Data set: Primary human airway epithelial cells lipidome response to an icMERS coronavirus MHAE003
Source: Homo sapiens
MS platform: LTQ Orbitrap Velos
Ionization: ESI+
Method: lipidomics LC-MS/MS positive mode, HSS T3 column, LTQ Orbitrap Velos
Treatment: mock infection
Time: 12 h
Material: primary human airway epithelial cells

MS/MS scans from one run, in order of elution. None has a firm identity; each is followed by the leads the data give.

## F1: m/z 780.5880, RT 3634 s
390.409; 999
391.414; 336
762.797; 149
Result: A weak lead: PE 40:3, C45H84NO8P, [M+H-H2O]+. A better scan would help confirm this.
Peak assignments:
  390.409 = C27H52N+

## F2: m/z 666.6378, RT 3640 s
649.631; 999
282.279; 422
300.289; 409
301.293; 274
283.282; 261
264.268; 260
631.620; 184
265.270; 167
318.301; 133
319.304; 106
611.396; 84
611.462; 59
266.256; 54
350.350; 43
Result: The ion is C42H84NO4+.

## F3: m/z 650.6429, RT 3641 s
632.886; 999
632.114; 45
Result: Best ion formula, uncertain: C42H84NO3+. Much of the strong signal is not assigned to this ion.

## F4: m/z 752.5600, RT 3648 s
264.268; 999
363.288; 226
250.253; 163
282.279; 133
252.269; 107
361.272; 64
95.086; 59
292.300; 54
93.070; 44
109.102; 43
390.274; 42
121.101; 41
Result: Best ion formula, uncertain: C43H79NO7P+.
Peak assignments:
  390.274 = C20H41NO4P+
  363.288 = C23H39O3+
  361.272 = C23H37O3+
  292.300 = C20H38N+
  282.279 = C18H36NO+
  264.268 = C18H34N+
  252.269 = C17H34N+
  250.253 = C17H32N+
  121.101 = C9H13+
  109.102 = C8H13+
  95.086 = C7H11+
  93.070 = C7H9+

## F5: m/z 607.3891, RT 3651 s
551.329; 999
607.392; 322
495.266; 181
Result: C38H56O4P+; most likely C38H55O4P as [M+H]+. No structure assigned. A better scan would help confirm this.
Peak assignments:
  607.392 = C38H56O4P+ precursor
  551.329 = C34H48O4P+
  495.266 = C30H40O4P+
Structure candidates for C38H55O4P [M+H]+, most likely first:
  11% CC(C)(C)c1ccc(OP(=O)(Oc2ccc(C(C)(C)C)cc2C(C)(C)C)Oc2ccc(C(C)(C)C)cc2C(C)(C)C)cc1 (in silico)
  5% (2-tert-butylphenyl) bis(2,4-ditert-butylphenyl) phosphate, CC(C)(C)c1ccc(OP(=O)(Oc2ccccc2C(C)(C)C)Oc2ccc(C(C)(C)C)cc2C(C)(C)C)c(C(C)(C)C)c1
  84% none of these

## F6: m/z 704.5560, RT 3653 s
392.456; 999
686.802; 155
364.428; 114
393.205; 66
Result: Best ion formula, uncertain: C39H79NO7P+. A better scan would help confirm this.

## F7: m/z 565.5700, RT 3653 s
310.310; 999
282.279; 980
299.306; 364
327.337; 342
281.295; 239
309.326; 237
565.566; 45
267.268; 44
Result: Likely N-[2-(hexadecanoylamino)ethyl]octadecanamide, CCCCCCCCCCCCCCCCCC(=O)NCCNC(=O)CCCCCCCCCCCCCCC or a close isomer (C36H72N2O2, [M+H]+).
Peak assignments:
  565.566 = C36H73N2O2+ precursor
  327.337 = C20H43N2O+
  310.310 = C20H40NO+
  309.326 = C20H41N2+
  299.306 = C18H39N2O+
  282.279 = C18H36NO+
  281.295 = C18H37N2+
  267.268 = C18H35O+
Structure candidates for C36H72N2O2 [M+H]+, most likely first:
  73% N-[2-(hexadecanoylamino)ethyl]octadecanamide, CCCCCCCCCCCCCCCCCC(=O)NCCNC(=O)CCCCCCCCCCCCCCC
  27% none of these

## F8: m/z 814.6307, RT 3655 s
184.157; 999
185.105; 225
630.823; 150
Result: Best ion formula, uncertain: C46H89NO8P+. A better scan would help confirm this. Much of the strong signal is not assigned to this ion.
